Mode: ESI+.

Scan(spectrum="S1", selected_ion_mz=537.5352, mz_array=[111.0905, 162.9970, 211.1226, 260.1710, 281.2961, 282.2773, 283.2840, 284.2800, 285.2935, 299.3066, 300.3083, 389.7662, 400.9735, 479.3268, 491.2531, 534.3560, 534.4385, 537.5362], intensity_array=[17, 17, 17, 19, 147, 999, 163, 39, 18, 209, 57, 19, 20, 23, 20, 26, 21, 541], annotation=["", "", "", "", "C18H37N2+", "C18H36NO+", "", "", "", "C18H39N2O+", "", "", "", "", "", "", "", "precursor"])
[M+H]+ of C34H68N2O2; a weak lead is N-[2-(hexadecanoylamino)ethyl]hexadecanamide, CCCCCCCCCCCCCCCC(=O)NCCNC(=O)CCCCCCCCCCCCCCC or something close to it. Observed at 10.5 min.
Chance of each structure for C34H68N2O2 [M+H]+: N-[2-(hexadecanoylamino)ethyl]hexadecanamide, CCCCCCCCCCCCCCCC(=O)NCCNC(=O)CCCCCCCCCCCCCCC 0.65 | something else 0.35

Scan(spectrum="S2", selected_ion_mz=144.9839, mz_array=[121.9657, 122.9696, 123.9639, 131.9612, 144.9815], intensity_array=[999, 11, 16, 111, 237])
Ion formula probably C5H2N2NaS+. This scan alone may not settle the call. Some main peaks are unassigned, so the spectrum may be mixed. Observed at 10.5 min.

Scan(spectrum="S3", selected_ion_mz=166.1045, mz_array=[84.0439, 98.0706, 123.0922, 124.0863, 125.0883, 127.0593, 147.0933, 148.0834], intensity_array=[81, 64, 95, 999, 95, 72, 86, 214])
Fragments with one fitting formula: 98.0706 C4H8N3+. Observed at 10.4 min.

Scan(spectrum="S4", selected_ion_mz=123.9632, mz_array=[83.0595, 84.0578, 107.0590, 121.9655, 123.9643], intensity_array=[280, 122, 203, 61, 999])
Reads as inorganic or metal-containing ion. This scan alone may not settle the call. Observed at 10.4 min.

Scan(spectrum="S5", selected_ion_mz=582.5977, mz_array=[170.0369, 174.0268, 193.0916, 214.1586, 281.2978, 282.2789, 283.2848, 297.9333, 299.3055, 300.3071, 310.3066, 397.1798, 449.2060, 537.5315, 538.5389, 539.5610, 579.3402, 580.3502], intensity_array=[102, 96, 82, 87, 288, 999, 260, 73, 412, 130, 73, 96, 76, 615, 296, 93, 71, 96], annotation=["", "", "", "", "", "C18H36NO+", "", "", "C18H39N2O+", "", "", "", "", "C34H69N2O2+ (loss of C2H7N)", "", "", "", ""])
[M+NH4]+ of C36H72N2O2; probably N-[2-(hexadecanoylamino)ethyl]octadecanamide, CCCCCCCCCCCCCCCCCC(=O)NCCNC(=O)CCCCCCCCCCCCCCC or a near isomer. Observed at 10.5 min.
Chance of each structure for C36H72N2O2 [M+NH4]+: N-[2-(hexadecanoylamino)ethyl]octadecanamide, CCCCCCCCCCCCCCCCCC(=O)NCCNC(=O)CCCCCCCCCCCCCCC 0.71 | something else 0.29

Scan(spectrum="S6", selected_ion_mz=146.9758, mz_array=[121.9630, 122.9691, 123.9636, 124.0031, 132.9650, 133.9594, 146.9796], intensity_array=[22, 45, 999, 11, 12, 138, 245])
Reads as inorganic or metal-containing ion. Observed at 10.5 min.

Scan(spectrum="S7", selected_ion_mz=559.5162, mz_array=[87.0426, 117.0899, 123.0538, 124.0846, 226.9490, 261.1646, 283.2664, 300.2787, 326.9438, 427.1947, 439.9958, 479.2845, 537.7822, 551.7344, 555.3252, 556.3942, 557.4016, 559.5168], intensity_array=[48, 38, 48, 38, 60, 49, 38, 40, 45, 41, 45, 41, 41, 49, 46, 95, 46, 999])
Ion formula probably C34H68N2NaO2+. This ion alone may not settle the call. Observed at 10.4 min.

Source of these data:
Organism or sample type: Homo sapiens
Mass spectrometer: maXis impact HD
Sample: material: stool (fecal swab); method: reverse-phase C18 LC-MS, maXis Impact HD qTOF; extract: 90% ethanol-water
Project: American Gut Phase 1 - Metabolomics
